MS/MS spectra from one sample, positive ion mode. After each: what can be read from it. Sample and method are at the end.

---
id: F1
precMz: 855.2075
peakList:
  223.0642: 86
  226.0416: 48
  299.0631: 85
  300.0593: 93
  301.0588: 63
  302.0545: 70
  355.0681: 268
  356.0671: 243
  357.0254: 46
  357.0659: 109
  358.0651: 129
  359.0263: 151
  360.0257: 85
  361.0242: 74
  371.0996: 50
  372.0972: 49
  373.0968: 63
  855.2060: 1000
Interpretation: Likely siloxane background ion. Retention 700 s.

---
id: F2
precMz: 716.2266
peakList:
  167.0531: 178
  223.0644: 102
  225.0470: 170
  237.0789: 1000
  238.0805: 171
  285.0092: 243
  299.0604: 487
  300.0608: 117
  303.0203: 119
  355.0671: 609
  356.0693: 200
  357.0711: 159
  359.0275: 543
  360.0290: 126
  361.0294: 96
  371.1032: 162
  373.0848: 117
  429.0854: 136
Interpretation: Likely siloxane background ion. Retention 689 s.

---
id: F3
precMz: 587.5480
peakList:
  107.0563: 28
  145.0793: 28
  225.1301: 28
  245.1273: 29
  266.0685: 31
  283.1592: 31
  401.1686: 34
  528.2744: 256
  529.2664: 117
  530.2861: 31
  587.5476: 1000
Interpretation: Tentative composition C36H72N2NaO2+. This ion alone may not settle the call. Retention 632 s.

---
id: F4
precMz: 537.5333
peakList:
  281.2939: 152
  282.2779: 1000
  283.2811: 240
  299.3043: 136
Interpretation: [M+H]+ of C34H68N2O2; a weak lead is N-[2-(hexadecanoylamino)ethyl]hexadecanamide, CCCCCCCCCCCCCCCC(=O)NCCNC(=O)CCCCCCCCCCCCCCC or something close to it. Retention 631 s.
Ranked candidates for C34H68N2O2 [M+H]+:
N-[2-(hexadecanoylamino)ethyl]hexadecanamide, CCCCCCCCCCCCCCCC(=O)NCCNC(=O)CCCCCCCCCCCCCCC: 0.68
something else: 0.32
Peaks:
281.2939 C18H37N2+
282.2779 C18H36NO+
299.3043 C18H39N2O+

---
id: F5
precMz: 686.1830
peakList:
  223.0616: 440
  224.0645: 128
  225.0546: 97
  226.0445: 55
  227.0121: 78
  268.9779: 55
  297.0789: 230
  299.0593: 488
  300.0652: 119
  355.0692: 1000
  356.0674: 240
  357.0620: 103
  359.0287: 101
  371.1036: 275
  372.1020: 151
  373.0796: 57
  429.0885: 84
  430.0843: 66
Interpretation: Likely siloxane background ion. Retention 694 s.

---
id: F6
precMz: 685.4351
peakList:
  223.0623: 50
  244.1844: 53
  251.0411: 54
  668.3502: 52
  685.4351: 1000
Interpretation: Tentative composition C42H63NaO4P+. This ion alone may not settle the call. Retention 602 s.

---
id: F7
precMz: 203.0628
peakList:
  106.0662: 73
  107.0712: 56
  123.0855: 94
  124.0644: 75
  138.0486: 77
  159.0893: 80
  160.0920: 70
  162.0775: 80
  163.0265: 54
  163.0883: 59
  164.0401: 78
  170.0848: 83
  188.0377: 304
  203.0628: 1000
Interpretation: The ion is C11H11N2S+. A better scan would help confirm this. Retention 589 s.

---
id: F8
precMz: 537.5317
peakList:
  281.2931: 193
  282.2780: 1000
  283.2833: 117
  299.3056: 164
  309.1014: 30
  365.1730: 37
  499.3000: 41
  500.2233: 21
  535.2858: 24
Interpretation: [M+H]+ of C34H68N2O2; a weak lead is N-[2-(hexadecanoylamino)ethyl]hexadecanamide, CCCCCCCCCCCCCCCC(=O)NCCNC(=O)CCCCCCCCCCCCCCC or something close to it. Class: Fatty Acyls. Retention 665 s.
Ranked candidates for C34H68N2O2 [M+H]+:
N-[2-(hexadecanoylamino)ethyl]hexadecanamide, CCCCCCCCCCCCCCCC(=O)NCCNC(=O)CCCCCCCCCCCCCCC: 0.67
something else: 0.33
Peaks:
281.2931 C18H37N2+
282.2780 C18H36NO+
299.3056 C18H39N2O+

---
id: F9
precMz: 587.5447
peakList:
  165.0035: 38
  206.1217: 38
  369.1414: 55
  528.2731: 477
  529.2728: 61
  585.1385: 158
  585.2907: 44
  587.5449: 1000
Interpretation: Tentative composition C36H72N2NaO2+. This ion alone may not settle the call. Retention 651 s.

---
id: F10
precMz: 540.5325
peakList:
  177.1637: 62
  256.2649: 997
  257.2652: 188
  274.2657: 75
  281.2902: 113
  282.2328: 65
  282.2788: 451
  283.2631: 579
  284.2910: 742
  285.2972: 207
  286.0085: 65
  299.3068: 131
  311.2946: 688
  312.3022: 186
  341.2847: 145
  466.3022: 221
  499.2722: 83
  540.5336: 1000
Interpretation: Tentative composition C34H70NO3+. A better scan would help confirm this. Retention 587 s.

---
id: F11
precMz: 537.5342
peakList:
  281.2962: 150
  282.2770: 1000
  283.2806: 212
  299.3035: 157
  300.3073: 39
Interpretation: [M+H]+ of C34H68N2O2; a weak lead is N-[2-(hexadecanoylamino)ethyl]hexadecanamide, CCCCCCCCCCCCCCCC(=O)NCCNC(=O)CCCCCCCCCCCCCCC or something close to it. Retention 633 s.
Ranked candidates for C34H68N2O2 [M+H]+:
N-[2-(hexadecanoylamino)ethyl]hexadecanamide, CCCCCCCCCCCCCCCC(=O)NCCNC(=O)CCCCCCCCCCCCCCC: 0.68
something else: 0.32
Peaks:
281.2962 C18H37N2+
282.2770 C18H36NO+
299.3035 C18H39N2O+

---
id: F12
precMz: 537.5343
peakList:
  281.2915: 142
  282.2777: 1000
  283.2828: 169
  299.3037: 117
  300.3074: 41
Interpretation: [M+H]+ of C34H68N2O2; a weak lead is N-[2-(hexadecanoylamino)ethyl]hexadecanamide, CCCCCCCCCCCCCCCC(=O)NCCNC(=O)CCCCCCCCCCCCCCC or something close to it. Retention 628 s.
Ranked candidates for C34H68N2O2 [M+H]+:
N-[2-(hexadecanoylamino)ethyl]hexadecanamide, CCCCCCCCCCCCCCCC(=O)NCCNC(=O)CCCCCCCCCCCCCCC: 0.68
something else: 0.32
Peaks:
282.2777 C18H36NO+
299.3037 C18H39N2O+

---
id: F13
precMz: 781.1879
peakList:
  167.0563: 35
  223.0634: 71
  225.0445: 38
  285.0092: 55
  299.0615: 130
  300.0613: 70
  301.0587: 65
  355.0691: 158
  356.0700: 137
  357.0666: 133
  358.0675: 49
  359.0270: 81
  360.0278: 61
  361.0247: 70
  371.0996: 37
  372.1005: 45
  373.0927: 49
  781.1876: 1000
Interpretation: Likely siloxane background ion. A better scan would help confirm this. Retention 666 s.

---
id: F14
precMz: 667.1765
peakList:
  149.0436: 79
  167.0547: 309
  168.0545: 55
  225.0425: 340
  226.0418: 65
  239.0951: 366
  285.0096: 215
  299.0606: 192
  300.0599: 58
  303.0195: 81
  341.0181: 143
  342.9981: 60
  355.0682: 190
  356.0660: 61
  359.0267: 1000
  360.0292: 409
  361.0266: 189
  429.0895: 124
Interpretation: Likely siloxane background ion. Retention 635 s.

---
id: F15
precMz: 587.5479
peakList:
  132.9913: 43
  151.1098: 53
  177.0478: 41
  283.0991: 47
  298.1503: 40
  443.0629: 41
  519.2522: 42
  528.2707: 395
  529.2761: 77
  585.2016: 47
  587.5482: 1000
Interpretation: Tentative composition C36H72N2NaO2+. This ion alone may not settle the call. Retention 673 s.

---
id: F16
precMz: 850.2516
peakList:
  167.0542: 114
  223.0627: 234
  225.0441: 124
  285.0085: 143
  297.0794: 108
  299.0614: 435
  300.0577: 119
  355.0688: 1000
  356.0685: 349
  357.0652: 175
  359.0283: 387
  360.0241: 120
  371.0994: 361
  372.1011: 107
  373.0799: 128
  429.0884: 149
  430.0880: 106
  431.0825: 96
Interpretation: Likely siloxane background ion. Retention 701 s.

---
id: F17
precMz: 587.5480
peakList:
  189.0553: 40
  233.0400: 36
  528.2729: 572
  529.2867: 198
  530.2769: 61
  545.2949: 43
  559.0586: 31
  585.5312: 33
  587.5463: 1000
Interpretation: The ion is C36H72N2NaO2+. This ion alone may not settle the call. Retention 599 s.

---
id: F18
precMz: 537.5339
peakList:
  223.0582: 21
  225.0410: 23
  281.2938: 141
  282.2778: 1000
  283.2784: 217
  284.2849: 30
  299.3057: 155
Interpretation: [M+H]+ of C34H68N2O2; a weak lead is N-[2-(hexadecanoylamino)ethyl]hexadecanamide, CCCCCCCCCCCCCCCC(=O)NCCNC(=O)CCCCCCCCCCCCCCC or something close to it. A better scan would help confirm this. Retention 620 s.
Ranked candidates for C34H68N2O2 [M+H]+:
N-[2-(hexadecanoylamino)ethyl]hexadecanamide, CCCCCCCCCCCCCCCC(=O)NCCNC(=O)CCCCCCCCCCCCCCC: 0.70
something else: 0.30
Peaks:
281.2938 C18H37N2+
282.2778 C18H36NO+
299.3057 C18H39N2O+

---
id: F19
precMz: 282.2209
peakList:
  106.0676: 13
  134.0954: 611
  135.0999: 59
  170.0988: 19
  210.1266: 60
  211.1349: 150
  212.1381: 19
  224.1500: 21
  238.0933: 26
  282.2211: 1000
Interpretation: Tentatively N-phenyl-4-(2,4,4-trimethylpentan-2-yl)aniline, CC(C)(C)CC(C)(C)c1ccc(Nc2ccccc2)cc1 (C20H27N, [M+H]+). Class: Benzene and substituted derivatives. Retention 590 s.
Ranked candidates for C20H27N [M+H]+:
N-phenyl-4-(2,4,4-trimethylpentan-2-yl)aniline, CC(C)(C)CC(C)(C)c1ccc(Nc2ccccc2)cc1: 0.57
DBDPA, CC(C)(C)c1ccc(Nc2ccc(C(C)(C)C)cc2)cc1: 0.10
4-(2-methylheptan-2-yl)-N-phenylaniline, CCCCCC(C)(C)c1ccc(Nc2ccccc2)cc1: 0.06
something else: 0.27
Peaks:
134.0954 C9H12N+ (C11H16 lost)
210.1266 C15H16N+ (C5H12 lost)
211.1349 C15H17N+•
282.2211 precursor

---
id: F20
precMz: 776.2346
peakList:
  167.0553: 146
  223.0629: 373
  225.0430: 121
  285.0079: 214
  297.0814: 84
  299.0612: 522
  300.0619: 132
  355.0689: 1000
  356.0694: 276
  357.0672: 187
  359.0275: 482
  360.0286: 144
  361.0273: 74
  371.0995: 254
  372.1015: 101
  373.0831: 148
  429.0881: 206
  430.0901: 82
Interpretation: Likely siloxane background ion. Retention 665 s.

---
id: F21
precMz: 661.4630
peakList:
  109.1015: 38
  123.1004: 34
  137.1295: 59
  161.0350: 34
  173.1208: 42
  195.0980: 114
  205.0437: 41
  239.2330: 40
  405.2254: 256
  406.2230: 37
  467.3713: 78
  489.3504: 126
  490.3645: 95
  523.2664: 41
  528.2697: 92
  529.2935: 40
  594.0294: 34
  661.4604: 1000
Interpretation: Tentative composition C37H66NaO8+. Retention 681 s.
Peaks:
109.1015 C8H13+
195.0980 C9H16NaO3+
405.2254 C21H34NaO6+
661.4604 precursor

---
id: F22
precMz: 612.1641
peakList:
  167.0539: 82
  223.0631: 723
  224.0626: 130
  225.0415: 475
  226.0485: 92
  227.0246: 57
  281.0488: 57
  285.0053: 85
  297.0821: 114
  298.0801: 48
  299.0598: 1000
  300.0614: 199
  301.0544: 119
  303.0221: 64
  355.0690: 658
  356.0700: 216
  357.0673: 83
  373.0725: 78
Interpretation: Likely siloxane background ion. Retention 654 s.

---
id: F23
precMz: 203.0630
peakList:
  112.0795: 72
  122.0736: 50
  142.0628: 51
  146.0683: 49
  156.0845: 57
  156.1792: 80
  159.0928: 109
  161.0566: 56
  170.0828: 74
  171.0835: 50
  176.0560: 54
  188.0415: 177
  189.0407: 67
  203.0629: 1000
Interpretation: The ion is C11H11N2S+. A better scan would help confirm this. Retention 634 s.

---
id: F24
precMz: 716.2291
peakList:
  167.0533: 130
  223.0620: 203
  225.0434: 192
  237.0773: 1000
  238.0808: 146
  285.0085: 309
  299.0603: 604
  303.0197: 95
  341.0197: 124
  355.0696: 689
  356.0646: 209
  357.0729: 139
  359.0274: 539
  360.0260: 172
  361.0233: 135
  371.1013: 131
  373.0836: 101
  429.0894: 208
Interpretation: Likely siloxane background ion. Retention 692 s.

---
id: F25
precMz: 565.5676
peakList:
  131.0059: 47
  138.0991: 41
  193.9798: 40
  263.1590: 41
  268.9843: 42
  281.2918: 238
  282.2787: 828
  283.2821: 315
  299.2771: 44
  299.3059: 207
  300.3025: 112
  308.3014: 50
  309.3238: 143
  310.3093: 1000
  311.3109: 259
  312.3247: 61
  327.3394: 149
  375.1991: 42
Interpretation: [M+H]+ of C36H72N2O2; probably N-[2-(hexadecanoylamino)ethyl]octadecanamide, CCCCCCCCCCCCCCCCCC(=O)NCCNC(=O)CCCCCCCCCCCCCCC or a near isomer. Class: Fatty Acyls. A better scan would help confirm this. Retention 619 s.
Ranked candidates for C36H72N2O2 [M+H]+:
N-[2-(hexadecanoylamino)ethyl]octadecanamide, CCCCCCCCCCCCCCCCCC(=O)NCCNC(=O)CCCCCCCCCCCCCCC: 0.72
something else: 0.28
Peaks:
282.2787 C18H36NO+
299.3059 C18H39N2O+
310.3093 C20H40NO+
312.3247 C20H42NO+

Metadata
Acquired on: maXis
Study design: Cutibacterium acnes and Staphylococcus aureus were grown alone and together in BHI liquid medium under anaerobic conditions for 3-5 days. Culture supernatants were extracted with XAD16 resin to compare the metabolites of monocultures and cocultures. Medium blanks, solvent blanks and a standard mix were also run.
Sample metadata: run type: blank; method: C18 reversed phase, ESI positive, maXis Q-TOF
Data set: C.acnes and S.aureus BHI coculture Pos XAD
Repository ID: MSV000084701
